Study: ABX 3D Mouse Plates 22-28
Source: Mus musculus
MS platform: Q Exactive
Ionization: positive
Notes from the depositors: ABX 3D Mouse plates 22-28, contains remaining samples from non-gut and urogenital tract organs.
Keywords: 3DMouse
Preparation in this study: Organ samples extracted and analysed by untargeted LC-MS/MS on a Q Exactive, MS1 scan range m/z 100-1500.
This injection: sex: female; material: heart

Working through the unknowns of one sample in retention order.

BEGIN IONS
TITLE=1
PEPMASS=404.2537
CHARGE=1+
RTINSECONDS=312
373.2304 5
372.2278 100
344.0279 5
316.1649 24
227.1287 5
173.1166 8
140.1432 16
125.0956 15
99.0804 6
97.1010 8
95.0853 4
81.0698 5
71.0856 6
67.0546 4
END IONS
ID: Likely formula C22H33N3O4 ([M+H]+, ion C22H34N3O4+).
Peak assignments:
  67.0546: C5H7+
  71.0856: C5H11+
  81.0698: C6H9+
  95.0853: C7H11+
  97.1010: C7H13+
  99.0804: C6H11O+
  125.0956: C8H13O+
  140.1432: C9H18N+
  173.1166: C9H17O3+
  316.1649: C17H22N3O3+ (loss of C5H12O)
  372.2278: C21H30N3O3+ (loss of CH4O)

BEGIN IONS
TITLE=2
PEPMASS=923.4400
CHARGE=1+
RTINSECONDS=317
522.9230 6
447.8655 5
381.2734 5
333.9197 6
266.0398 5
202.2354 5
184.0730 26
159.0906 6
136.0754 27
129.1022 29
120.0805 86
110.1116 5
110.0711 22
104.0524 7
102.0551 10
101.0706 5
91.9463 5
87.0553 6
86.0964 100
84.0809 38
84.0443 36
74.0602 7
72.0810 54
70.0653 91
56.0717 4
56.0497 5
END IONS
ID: Fragments with one fitting formula: 136.0754 C8H10NO+, 129.1022 C6H13N2O+, 120.0805 C8H10N+, 110.0711 C5H8N3+, 102.0551 C4H8NO2+, 101.0706 C4H9N2O+, 87.0553 C3H7N2O+, 86.0964 C5H12N+, 84.0809 C5H10N+, 84.0443 C4H6NO+, 74.0602 C3H8NO+, 72.0810 C4H10N+, 70.0653 C4H8N+, 56.0497 C3H6N+. No formula scored well. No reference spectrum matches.

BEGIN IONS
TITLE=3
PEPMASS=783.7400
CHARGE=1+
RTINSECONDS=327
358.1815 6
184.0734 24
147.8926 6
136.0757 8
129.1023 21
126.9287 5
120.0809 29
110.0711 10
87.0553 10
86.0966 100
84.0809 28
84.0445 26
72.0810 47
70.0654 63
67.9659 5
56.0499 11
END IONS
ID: Fragments with one fitting formula: 136.0757 C8H10NO+, 129.1023 C6H13N2O+, 120.0809 C8H10N+, 110.0711 C5H8N3+, 87.0553 C3H7N2O+, 86.0966 C5H12N+, 84.0809 C5H10N+, 84.0445 C4H6NO+, 72.0810 C4H10N+, 70.0654 C4H8N+, 56.0499 C3H6N+. No formula scored well. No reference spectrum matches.

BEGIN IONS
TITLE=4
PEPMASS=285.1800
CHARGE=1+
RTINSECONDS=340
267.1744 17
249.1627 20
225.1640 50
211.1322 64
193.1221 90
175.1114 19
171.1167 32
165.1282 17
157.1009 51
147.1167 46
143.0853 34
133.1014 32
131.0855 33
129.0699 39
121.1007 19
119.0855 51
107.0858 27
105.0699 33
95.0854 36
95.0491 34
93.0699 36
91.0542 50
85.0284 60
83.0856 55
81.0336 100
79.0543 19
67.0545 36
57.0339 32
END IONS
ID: Fragments with one fitting formula: 147.1167 C11H15+, 133.1014 C10H13+, 121.1007 C9H13+, 119.0855 C9H11+, 107.0858 C8H11+, 105.0699 C8H9+, 95.0854 C7H11+, 95.0491 C6H7O+, 93.0699 C7H9+, 91.0542 C7H7+, 85.0284 C4H5O2+, 83.0856 C6H11+, 81.0336 C5H5O+, 79.0543 C6H7+, 67.0545 C5H7+, 57.0339 C3H5O+. No formula scored well. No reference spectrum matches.

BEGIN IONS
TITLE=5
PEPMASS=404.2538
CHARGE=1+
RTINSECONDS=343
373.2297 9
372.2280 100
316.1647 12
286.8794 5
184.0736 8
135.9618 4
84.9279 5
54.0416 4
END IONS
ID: Ion formula probably C22H34N3O4+.
Peak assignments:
  316.1647: C17H22N3O3+ (loss of C5H12O)
  372.2280: C21H30N3O3+ (loss of CH4O)

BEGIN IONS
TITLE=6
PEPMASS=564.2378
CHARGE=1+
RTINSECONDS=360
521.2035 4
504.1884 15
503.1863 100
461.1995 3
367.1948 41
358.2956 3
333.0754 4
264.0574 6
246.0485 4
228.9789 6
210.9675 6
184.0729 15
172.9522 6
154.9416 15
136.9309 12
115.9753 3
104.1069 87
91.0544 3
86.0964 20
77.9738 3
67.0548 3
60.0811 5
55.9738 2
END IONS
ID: Fragments with one fitting formula: 104.1069 C5H14NO+, 86.0964 C5H12N+, 60.0811 C3H10N+. No formula scored well. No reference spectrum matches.

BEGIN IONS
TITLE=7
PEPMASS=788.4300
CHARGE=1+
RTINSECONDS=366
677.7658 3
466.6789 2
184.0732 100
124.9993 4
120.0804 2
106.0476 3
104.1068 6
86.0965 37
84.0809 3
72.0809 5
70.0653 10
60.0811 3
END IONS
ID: Fragments with one fitting formula: 104.1068 C5H14NO+, 86.0965 C5H12N+, 70.0653 C4H8N+. No formula scored well. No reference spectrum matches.

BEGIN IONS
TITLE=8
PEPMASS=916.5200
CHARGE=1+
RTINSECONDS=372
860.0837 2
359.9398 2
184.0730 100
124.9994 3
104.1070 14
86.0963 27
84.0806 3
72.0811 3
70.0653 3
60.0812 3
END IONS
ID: Fragments with one fitting formula: 104.1070 C5H14NO+, 86.0963 C5H12N+. No formula scored well. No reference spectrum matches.
